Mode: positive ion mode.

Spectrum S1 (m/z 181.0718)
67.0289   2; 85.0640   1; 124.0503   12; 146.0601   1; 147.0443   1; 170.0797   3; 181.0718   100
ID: [M+H]+ of C7H8N4O2; best candidate, uncertain: Paraxanthine, Cn1c(O)nc2ncn(C)c2c1=O.
Structure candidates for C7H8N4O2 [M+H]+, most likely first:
0.56 Paraxanthine, Cn1c(O)nc2ncn(C)c2c1=O
0.21 Theophylline, Cn1c(=O)c2[nH]cnc2n(C)c1=O
0.04 Cn1c2ncnc-2c(O)n(C)c1=O
0.19 not listed
Annotated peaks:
m/z 67.0289 C3H3N2+
m/z 85.0640 C5H9O+ (loss of C2N4O)
m/z 124.0503 C5H6N3O+ (loss of C2H3NO)
m/z 181.0718 C7H9N4O2+ (precursor)
